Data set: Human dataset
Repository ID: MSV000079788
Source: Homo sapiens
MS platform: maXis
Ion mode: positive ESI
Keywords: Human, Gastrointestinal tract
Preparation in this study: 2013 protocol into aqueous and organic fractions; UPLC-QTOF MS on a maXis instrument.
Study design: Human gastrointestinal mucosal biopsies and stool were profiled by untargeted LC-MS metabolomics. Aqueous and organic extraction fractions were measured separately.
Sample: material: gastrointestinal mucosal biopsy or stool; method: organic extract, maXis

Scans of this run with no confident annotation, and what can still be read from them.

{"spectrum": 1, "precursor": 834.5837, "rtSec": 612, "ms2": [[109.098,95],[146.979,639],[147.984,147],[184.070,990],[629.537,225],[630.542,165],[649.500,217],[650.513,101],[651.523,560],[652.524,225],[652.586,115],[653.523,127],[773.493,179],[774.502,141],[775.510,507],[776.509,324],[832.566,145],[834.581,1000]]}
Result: Ion formula probably C44H85NO11P+. This scan alone may not settle the call.
Annotated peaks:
- m/z 630.542 C40H72NO4+
- m/z 649.500 C39H69O7+
- m/z 652.586 C40H78NO5+
- m/z 775.510 C41H76O11P+ (C3H9N lost)
- m/z 776.509 C40H75NO11P+ (C4H10 lost)
- m/z 834.581 C44H85NO11P+ (precursor)

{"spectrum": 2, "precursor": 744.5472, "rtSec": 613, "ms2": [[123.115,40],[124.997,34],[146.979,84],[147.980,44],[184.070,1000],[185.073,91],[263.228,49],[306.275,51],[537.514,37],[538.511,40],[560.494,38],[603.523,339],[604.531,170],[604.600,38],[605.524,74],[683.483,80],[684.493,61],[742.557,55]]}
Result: Ion formula probably C41H79NO8P+.

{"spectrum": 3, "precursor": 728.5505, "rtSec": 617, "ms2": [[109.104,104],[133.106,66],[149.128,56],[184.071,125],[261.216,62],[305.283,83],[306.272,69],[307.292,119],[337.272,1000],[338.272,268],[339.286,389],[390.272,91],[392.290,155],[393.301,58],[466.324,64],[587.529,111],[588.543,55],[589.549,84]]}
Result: Composition C41H79NO7P+; not identified further. This scan alone may not settle the call.
Annotated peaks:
- m/z 305.283 C21H37O+
- m/z 337.272 C21H37O3+
- m/z 339.286 C21H39O3+
- m/z 392.290 C20H43NO4P+
- m/z 393.301 C24H41O4+
- m/z 466.324 C23H49NO6P+
- m/z 588.543 C35H75NO3P+
